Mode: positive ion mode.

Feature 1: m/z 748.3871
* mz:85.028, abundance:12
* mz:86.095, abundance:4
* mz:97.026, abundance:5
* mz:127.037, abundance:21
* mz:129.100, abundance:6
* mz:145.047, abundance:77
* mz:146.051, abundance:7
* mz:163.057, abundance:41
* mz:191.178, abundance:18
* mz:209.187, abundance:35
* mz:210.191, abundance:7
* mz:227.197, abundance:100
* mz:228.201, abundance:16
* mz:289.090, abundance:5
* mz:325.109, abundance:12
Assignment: Best ion formula, uncertain: C32H62NO18+. This scan alone may not settle the call. Much of the strong signal is not assigned to this ion. RT 258 s.

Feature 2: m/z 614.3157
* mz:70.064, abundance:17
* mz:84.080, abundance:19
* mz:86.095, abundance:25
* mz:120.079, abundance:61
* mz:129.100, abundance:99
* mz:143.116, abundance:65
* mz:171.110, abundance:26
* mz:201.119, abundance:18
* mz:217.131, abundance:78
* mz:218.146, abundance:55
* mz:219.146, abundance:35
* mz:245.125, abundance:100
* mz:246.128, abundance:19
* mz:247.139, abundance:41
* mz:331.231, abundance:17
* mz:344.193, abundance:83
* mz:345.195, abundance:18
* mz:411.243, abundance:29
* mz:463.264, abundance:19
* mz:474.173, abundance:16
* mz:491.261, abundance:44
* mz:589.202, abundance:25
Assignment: Best ion formula, uncertain: C26H44N7O10+. The call may need more than this one scan. RT 254 s.
Annotated peaks: 331.231 C15H31N4O4+; 247.139 C9H19N4O4+; 86.095 C5H12N+; 84.080 C5H10N+; 70.064 C4H8N+

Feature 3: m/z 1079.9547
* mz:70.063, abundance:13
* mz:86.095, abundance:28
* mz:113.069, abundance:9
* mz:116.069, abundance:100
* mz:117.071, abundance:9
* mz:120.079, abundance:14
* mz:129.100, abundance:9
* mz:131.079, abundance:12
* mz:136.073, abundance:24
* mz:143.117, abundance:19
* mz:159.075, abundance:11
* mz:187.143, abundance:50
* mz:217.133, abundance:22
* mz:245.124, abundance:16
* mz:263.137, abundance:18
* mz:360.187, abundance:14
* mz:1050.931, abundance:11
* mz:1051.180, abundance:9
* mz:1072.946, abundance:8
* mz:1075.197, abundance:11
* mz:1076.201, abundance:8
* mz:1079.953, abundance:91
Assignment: By mass alone: 116.069 C5H10NO2+, 86.095 C5H12N+, 70.063 C4H8N+. No confident formula. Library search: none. RT 264 s.

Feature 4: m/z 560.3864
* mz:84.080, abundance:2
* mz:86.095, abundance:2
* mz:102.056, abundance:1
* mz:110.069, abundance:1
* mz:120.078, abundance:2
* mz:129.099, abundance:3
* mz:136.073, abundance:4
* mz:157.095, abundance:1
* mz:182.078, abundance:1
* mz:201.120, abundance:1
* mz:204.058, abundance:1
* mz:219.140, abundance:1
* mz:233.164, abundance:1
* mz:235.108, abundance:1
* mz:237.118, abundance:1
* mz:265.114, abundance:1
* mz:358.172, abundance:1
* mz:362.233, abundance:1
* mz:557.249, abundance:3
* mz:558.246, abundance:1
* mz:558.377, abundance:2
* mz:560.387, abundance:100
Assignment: By mass alone: 86.095 C5H12N+, 84.080 C5H10N+. No confident formula. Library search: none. RT 248 s.

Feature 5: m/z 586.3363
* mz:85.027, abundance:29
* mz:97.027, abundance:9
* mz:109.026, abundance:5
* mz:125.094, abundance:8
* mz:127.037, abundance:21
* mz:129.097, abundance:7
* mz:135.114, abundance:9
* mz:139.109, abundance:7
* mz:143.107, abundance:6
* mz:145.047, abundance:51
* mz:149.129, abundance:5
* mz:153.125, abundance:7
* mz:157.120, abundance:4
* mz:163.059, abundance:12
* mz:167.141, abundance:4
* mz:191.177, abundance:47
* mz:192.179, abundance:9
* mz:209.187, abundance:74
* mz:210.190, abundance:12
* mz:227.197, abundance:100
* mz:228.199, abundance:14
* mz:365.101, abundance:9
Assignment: Best ion formula, uncertain: C26H52NO13+. This scan alone may not settle the call. Much of the strong signal is not assigned to this ion. RT 261 s.

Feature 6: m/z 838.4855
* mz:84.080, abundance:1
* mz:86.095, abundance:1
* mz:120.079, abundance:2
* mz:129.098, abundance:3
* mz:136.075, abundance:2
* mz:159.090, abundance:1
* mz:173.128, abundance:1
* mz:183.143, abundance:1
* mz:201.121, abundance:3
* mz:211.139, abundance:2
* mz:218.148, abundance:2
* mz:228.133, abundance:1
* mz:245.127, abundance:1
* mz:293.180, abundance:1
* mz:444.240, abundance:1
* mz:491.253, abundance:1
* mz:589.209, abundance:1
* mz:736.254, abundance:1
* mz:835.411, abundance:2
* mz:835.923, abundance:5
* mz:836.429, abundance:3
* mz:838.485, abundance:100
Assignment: By mass alone: 86.095 C5H12N+, 84.080 C5H10N+. No confident formula. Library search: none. RT 255 s.

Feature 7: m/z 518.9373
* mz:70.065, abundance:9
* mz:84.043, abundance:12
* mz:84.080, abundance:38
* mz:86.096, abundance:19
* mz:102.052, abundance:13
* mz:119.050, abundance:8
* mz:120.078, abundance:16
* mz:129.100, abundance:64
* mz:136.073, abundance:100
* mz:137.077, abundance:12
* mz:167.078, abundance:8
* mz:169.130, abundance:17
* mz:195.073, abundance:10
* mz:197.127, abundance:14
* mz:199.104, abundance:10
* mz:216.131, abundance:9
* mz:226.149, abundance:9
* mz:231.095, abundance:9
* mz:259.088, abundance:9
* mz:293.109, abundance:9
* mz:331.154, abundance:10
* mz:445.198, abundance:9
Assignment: By mass alone: 86.096 C5H12N+, 84.080 C5H10N+, 70.065 C4H8N+. No confident formula. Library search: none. RT 258 s.

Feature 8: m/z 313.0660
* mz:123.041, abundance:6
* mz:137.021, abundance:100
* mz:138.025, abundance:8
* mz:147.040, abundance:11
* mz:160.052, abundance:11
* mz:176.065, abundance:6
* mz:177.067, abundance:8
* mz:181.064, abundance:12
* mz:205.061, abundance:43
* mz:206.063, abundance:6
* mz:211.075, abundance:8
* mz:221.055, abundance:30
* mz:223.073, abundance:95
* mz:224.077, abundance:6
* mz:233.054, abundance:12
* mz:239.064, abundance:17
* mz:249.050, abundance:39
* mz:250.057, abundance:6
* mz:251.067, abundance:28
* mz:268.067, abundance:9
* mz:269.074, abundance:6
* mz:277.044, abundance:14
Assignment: Mass differences fit 2 H2O to 277.044, CH2O2 + H2O to 249.050, C2H2O3 to 239.064. No confident formula. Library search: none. RT 254 s.

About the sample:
Species: Solanum tuberosum
MS platform: maXis
Study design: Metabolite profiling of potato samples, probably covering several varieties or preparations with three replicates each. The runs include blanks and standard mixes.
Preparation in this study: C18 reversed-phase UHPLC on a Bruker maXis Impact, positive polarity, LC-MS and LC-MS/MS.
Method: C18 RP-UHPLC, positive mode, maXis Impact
Data set: Food potato 2018
Repository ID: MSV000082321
